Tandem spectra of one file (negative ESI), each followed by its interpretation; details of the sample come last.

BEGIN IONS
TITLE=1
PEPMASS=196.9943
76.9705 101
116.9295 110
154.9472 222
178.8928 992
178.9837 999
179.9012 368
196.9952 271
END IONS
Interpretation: Likely inorganic or metal-containing ion. Estimated probability 0.80. The spectrum may be mixed. It comes off at 6.9 min. Energy setting: 40.

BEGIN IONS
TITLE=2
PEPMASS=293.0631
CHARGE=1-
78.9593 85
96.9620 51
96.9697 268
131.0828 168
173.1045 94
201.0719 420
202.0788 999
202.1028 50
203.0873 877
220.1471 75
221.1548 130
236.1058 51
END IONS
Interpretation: Fragments with one fitting formula: 131.0828 C5H11N2O2-. No confident formula. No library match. It comes off at 7.1 min. Energy setting: 40.

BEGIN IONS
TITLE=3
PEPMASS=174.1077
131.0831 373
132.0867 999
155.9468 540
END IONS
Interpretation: Composition C6H13N4O2-; not identified further. What was isolated is the M+1 isotope of that ion. It comes off at 7.2 min. Energy setting: 40.

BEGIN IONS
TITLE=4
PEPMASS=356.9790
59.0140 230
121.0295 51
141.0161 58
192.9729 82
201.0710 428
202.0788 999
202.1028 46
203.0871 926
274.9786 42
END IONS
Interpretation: Fragments with one fitting formula: 59.0140 C2H3O2-. Tentative formulas, best first: C17H11BrClN2-, score 0.30. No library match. It comes off at 7.0 min. Energy setting: 40.

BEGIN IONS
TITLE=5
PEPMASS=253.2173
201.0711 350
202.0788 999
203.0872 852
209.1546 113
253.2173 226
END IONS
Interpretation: Ion C16H29O2-, likely [M-H]- of C16H30O2; structure open. Much of the strong signal is not assigned to this ion. The spectrum may be mixed. It comes off at 7.1 min. Energy setting: 40.

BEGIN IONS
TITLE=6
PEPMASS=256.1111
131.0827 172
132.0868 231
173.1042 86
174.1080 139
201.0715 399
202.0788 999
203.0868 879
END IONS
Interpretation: Fragments with one fitting formula: 131.0827 C5H11N2O2-. No confident formula. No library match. The spectrum may be mixed. It comes off at 7.1 min. Energy setting: 40.

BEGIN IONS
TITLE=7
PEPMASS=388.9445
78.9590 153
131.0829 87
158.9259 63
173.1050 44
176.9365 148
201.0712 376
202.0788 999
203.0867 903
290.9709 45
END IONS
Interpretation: Best ion formula, uncertain: C5H12O14P3-. Much of the strong signal is not assigned to this ion. It comes off at 7.1 min. Energy setting: 40.

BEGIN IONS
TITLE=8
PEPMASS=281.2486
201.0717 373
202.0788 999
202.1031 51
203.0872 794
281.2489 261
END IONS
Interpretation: Composition C18H33O2-; not identified further. Much of the strong signal is not assigned to this ion. It comes off at 6.8 min. Energy setting: 40.

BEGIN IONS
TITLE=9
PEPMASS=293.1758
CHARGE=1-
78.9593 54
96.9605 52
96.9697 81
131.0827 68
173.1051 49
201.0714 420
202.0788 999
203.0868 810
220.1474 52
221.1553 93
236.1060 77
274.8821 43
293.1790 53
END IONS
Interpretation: Best ion formula, uncertain: C17H25O4-. Much of the strong signal is not assigned to this ion. The spectrum may be mixed. It comes off at 7.2 min. Energy setting: 40.

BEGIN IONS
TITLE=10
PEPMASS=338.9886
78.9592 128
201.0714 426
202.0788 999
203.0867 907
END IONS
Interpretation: Best ion formula, uncertain: C6H13O12P2-. Much of the strong signal is not assigned to this ion. It comes off at 7.3 min. Energy setting: 50.

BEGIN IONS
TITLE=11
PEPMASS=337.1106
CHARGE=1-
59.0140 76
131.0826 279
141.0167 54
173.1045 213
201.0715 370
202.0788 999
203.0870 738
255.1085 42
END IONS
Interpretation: Fragments with one fitting formula: 131.0826 C5H11N2O2-, 59.0140 C2H3O2-. Tentative formulas, best first: C19H18N2O2P-, score 0.16. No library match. It comes off at 7.1 min. Energy setting: 40.

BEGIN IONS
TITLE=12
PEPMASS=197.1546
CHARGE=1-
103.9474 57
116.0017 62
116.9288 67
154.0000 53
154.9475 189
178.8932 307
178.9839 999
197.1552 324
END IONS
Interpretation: Best ion formula, uncertain: C12H21O2-. Much of the strong signal is not assigned to this ion. The spectrum may be mixed. It comes off at 7.1 min. Energy setting: 40.

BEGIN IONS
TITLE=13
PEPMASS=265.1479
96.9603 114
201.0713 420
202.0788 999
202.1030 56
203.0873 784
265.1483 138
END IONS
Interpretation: Composition C12H25O4S-; not identified further. Much of the strong signal is not assigned to this ion. It comes off at 7.0 min. Energy setting: 40.

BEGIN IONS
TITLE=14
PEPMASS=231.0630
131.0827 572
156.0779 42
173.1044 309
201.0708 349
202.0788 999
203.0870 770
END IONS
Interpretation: No confident formula. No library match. It comes off at 7.1 min. Energy setting: 40.

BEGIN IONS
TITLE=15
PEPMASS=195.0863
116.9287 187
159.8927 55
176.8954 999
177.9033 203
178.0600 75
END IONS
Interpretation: Composition C6H12N4NaO2-; not identified further. This ion alone may not settle the call. The spectrum may be mixed. It comes off at 7.0 min. Energy setting: 40.

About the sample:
Instrument: Thermo Orbitrap Exploris 120
Run type: pooled QC
This injection: chromatography: HILIC; Atlantis Premier BEH Z-HILIC Column (2.1 × 100 mm, 1.7 μm); material: Tumor cells
Study: Metabolic Flux Analysis of Glycolysis and the Pentose Phosphate Pathway Using U-¹³C-Glucose Stable Isotope Tracing in Wild-type and sgTIGAR HT-29 Cl.16E Cells
